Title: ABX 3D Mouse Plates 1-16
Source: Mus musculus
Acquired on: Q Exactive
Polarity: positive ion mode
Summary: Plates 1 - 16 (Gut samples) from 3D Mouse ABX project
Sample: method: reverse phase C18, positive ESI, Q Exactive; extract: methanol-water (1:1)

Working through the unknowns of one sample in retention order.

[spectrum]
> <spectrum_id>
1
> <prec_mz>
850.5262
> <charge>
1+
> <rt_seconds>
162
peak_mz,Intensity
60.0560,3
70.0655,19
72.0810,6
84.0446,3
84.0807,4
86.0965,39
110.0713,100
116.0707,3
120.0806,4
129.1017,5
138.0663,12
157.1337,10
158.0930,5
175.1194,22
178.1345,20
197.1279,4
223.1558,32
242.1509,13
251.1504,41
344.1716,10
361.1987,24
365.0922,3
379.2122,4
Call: Small ions: 157.1337 C8H17N2O+, 138.0663 C6H8N3O+, 110.0713 C5H8N3+, 86.0965 C5H12N+, 70.0655 C4H8N+. Often a marker: 110.0713 (histidine immonium), 86.0965 (leucine or isoleucine immonium), 70.0655 (proline immonium); isomers are possible. No confident formula. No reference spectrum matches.

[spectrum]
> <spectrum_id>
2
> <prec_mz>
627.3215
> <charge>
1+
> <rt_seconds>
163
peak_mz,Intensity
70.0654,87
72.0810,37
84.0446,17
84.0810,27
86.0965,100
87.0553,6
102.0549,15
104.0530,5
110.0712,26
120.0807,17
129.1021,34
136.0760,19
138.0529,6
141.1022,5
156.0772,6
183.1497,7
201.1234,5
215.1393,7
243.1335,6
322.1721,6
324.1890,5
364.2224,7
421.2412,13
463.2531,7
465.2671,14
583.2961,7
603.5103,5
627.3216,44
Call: Ion C27H48N4NaO11+, likely [M+Na]+ of C27H48N4O11; structure open. This ion alone may not settle the call. Estimated probability 0.76.

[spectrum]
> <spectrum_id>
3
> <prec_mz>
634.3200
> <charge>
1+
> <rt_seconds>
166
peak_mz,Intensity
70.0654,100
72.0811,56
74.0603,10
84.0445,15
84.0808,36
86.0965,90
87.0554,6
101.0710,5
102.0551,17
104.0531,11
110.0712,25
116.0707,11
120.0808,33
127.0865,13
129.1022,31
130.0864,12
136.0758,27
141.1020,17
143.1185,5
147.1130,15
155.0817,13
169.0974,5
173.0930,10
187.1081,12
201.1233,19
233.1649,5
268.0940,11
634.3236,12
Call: Tentative composition C29H44N7O9+. This spectrum alone may not be enough to confirm it. Estimated probability 0.57.

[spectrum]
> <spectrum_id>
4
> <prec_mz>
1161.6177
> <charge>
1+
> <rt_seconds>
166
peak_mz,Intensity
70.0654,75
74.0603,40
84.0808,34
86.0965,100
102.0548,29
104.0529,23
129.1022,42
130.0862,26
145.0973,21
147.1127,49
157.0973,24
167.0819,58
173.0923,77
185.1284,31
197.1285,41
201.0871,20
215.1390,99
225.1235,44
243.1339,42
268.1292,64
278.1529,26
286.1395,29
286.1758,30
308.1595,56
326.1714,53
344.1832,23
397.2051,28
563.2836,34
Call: Tentative composition C50H89N12O17S+. Estimated probability 0.53.

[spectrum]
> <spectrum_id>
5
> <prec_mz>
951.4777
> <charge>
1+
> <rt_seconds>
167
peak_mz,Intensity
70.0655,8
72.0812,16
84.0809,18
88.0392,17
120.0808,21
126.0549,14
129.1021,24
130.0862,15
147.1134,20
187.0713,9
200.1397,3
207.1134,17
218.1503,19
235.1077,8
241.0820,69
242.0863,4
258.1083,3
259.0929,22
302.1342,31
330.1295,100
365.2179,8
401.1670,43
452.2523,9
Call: Small ions: 147.1134 C6H15N2O2+, 129.1021 C6H13N2O+, 120.0808 C8H10N+, 88.0392 C3H6NO2+, 84.0809 C5H10N+. Often a marker: 120.0808 (phenylalanine immonium), 84.0809 (lysine or pipecolate immonium); isomers are possible. No confident formula. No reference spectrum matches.

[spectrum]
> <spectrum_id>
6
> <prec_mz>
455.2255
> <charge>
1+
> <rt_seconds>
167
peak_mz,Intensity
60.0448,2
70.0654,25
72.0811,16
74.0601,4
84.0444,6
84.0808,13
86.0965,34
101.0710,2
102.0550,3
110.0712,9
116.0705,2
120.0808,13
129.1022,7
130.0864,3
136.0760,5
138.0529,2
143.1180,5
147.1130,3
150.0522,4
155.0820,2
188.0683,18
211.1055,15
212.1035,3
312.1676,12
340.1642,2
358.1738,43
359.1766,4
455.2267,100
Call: Ion C22H32N4NaO5+, likely [M+Na]+ of C22H32N4O5; structure open. Estimated probability 0.88.

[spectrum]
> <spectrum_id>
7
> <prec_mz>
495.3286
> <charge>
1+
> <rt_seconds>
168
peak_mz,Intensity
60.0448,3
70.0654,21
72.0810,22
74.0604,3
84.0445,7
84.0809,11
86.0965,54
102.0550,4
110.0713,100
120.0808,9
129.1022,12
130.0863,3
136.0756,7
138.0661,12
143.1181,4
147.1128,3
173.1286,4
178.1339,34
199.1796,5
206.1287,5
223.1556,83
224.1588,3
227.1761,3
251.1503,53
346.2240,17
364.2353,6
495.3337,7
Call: Ion C24H43N6O5+, likely [M+H]+ of C24H42N6O5; structure open. Estimated probability 0.86.

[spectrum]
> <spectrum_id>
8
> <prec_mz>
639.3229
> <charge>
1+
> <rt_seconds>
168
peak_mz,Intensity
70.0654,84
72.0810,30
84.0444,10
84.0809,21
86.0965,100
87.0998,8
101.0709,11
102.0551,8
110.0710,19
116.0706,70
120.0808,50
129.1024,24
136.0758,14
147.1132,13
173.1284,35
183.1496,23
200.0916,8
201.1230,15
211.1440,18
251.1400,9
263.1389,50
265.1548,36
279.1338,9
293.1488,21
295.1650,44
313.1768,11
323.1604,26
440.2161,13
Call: Ion C30H47N4O11+, likely [M+H]+ of C30H46N4O11; structure open. Class: Carboxylic acids and derivatives. Estimated probability 0.89.
Possible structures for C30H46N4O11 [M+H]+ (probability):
  CC(C)CC(NC(=O)C(NCC(=O)C(O)C(O)C(O)CO)C(C)O)C(=O)NC(Cc1ccccc1)C(=O)N1CCCC1C(=O)O (in silico) 11%
  CCC(C)C(NC(=O)C(NCC(=O)C(O)C(O)C(O)CO)C(C)O)C(=O)NC(Cc1ccccc1)C(=O)N1CCCC1C(=O)O (in silico) 10%
  something else 79%

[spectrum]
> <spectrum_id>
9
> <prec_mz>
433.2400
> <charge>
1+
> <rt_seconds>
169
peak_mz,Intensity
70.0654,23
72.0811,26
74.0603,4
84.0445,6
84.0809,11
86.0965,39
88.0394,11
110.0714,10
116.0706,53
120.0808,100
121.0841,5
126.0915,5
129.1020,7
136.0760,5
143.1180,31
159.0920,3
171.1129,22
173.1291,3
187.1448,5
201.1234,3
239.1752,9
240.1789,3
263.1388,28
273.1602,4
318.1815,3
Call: Small ions: 143.1180 C7H15N2O+, 120.0808 C8H10N+, 116.0706 C5H10NO2+, 86.0965 C5H12N+, 72.0811 C4H10N+. Often a marker: 120.0808 (phenylalanine immonium), 86.0965 (leucine or isoleucine immonium); isomers are possible. Tentative formulas, best first: C17H33N6O7+ (100% of fragment height). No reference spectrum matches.

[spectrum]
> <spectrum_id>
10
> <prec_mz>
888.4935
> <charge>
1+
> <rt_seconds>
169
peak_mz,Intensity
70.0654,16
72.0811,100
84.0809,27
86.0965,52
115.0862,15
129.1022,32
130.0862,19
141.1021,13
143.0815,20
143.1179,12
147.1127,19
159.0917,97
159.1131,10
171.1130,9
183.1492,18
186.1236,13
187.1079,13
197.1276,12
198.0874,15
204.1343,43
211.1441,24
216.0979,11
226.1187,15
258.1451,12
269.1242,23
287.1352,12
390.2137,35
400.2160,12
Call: Tentative composition C41H66N11O11+. Estimated probability 0.65.

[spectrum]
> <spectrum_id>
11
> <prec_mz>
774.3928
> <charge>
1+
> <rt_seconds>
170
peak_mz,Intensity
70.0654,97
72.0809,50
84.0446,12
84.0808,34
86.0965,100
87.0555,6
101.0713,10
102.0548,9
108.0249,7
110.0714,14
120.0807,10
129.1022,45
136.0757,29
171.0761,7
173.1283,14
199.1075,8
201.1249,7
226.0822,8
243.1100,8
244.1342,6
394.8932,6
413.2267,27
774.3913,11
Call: Small ions: 129.1022 C6H13N2O+, 86.0965 C5H12N+, 84.0808 C5H10N+, 72.0809 C4H10N+, 70.0654 C4H8N+. Often a marker: 86.0965 (leucine or isoleucine immonium), 84.0808 (lysine or pipecolate immonium), 70.0654 (proline immonium); isomers are possible. No confident formula. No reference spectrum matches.

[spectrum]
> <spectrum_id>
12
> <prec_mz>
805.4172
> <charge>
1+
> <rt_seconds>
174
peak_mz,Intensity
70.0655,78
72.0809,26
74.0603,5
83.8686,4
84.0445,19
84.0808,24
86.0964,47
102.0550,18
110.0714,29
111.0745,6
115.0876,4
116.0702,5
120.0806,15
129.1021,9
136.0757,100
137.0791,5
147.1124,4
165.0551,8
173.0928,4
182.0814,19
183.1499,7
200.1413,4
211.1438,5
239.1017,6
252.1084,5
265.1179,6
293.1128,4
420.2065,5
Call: Small ions: 136.0757 C8H10NO+, 110.0714 C5H8N3+, 86.0964 C5H12N+, 72.0809 C4H10N+, 70.0655 C4H8N+. Often a marker: 136.0757 (tyrosine immonium), 110.0714 (histidine immonium), 86.0964 (leucine or isoleucine immonium); isomers are possible. No confident formula. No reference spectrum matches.

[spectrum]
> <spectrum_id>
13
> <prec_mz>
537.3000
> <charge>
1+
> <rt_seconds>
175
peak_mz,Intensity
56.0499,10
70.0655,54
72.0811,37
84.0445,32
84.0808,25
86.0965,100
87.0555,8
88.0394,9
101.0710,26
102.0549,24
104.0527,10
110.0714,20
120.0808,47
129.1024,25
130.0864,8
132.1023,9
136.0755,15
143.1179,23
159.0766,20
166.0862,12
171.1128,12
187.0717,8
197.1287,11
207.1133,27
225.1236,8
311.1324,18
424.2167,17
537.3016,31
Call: Tentative composition C28H45N2O6S+. This ion alone may not settle the call. Estimated probability 0.70.

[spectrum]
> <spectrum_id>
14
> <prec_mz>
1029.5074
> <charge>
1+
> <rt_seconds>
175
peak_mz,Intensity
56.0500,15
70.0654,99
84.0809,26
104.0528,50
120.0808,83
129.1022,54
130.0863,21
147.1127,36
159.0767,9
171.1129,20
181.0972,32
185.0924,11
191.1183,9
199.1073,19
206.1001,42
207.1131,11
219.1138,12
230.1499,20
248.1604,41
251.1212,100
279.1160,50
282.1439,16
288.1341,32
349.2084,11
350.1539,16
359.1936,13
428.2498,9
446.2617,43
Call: Tentative composition C48H73N10O13S+. Estimated probability 0.72.
Possible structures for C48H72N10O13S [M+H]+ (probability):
  CSCCC(N)C(=O)NC(Cc1ccccc1)C(=O)NC(C)C(=O)NC(CO)C(=O)NC(Cc1ccccc1)C(=O)N1CCCC1C(=O)NC(C(=O)NC(C(=O)NC(CCCCN)C(=O)O)C(C)O)C(C)O (in silico) 12%
  something else 88%

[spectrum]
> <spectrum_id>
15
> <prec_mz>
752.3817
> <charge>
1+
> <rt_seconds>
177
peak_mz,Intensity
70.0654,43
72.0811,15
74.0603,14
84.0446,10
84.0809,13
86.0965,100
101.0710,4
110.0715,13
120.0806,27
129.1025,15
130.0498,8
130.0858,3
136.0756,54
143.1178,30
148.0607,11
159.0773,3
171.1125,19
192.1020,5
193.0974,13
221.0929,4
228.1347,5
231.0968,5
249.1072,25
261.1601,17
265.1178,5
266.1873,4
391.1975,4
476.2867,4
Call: Small ions: 143.1178 C7H15N2O+, 136.0756 C8H10NO+, 120.0806 C8H10N+, 86.0965 C5H12N+, 70.0654 C4H8N+. Often a marker: 136.0756 (tyrosine immonium), 120.0806 (phenylalanine immonium), 86.0965 (leucine or isoleucine immonium); isomers are possible. Tentative formulas, best first: C33H58N3O16+ (94% of fragment height). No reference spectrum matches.

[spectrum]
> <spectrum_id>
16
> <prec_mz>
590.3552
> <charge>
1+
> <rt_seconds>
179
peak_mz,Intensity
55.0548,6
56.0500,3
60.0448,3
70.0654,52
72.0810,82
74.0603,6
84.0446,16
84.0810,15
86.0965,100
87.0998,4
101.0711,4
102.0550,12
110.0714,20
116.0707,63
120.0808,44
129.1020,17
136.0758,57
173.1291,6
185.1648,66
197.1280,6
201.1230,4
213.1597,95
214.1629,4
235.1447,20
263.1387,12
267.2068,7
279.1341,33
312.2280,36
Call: [M+H]+ of C30H47N5O7; a weak lead is CC(C)CC(N)C(=O)NC(C(=O)NC(C(=O)NC(Cc1ccc(O)cc1)C(=O)N1CCCC1C(=O)O)C(C)C)C(C)C or something close to it. Estimated probability 0.52.
Possible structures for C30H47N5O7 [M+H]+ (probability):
  CC(C)CC(N)C(=O)NC(C(=O)NC(C(=O)NC(Cc1ccc(O)cc1)C(=O)N1CCCC1C(=O)O)C(C)C)C(C)C 40%
  CC(C)CC(NC(=O)C(N)C(C)C)C(=O)NC(C(=O)NC(Cc1ccc(O)cc1)C(=O)N1CCCC1C(=O)O)C(C)C (in silico) 3%
  something else 57%

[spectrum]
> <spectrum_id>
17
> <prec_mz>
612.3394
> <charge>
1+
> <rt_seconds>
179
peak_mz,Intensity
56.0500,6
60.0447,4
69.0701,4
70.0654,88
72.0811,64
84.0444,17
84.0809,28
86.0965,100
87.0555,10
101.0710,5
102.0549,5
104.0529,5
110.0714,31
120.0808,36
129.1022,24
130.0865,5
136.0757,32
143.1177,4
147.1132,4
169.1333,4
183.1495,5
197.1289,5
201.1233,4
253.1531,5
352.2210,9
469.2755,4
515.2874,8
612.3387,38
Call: [M+Na]+ of C30H47N5O7; a weak lead is CC(C)CC(N)C(=O)NC(C(=O)NC(C(=O)NC(Cc1ccc(O)cc1)C(=O)N1CCCC1C(=O)O)C(C)C)C(C)C or something close to it. This ion alone may not settle the call. Estimated probability 0.50.

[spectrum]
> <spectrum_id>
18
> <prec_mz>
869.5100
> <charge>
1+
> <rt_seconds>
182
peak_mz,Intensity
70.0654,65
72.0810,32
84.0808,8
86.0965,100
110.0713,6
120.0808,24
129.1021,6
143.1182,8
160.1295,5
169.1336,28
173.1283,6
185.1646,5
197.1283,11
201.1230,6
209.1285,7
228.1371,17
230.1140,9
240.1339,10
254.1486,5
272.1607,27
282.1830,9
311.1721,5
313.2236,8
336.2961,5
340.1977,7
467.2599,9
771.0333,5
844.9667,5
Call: Small ions: 169.1336 C9H17N2O+, 120.0808 C8H10N+, 86.0965 C5H12N+, 72.0810 C4H10N+, 70.0654 C4H8N+. Often a marker: 120.0808 (phenylalanine immonium), 86.0965 (leucine or isoleucine immonium), 70.0654 (proline immonium); isomers are possible. No confident formula. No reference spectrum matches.

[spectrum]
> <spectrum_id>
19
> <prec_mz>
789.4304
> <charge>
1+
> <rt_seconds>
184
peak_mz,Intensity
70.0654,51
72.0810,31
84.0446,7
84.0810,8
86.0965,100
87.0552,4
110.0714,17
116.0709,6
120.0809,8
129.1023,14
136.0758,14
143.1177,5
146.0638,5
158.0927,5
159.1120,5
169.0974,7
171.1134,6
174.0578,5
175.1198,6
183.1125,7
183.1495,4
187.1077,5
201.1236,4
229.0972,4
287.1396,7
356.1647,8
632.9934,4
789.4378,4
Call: Tentative composition C33H61N10O10S+. A better scan would help confirm this. Estimated probability 0.68.
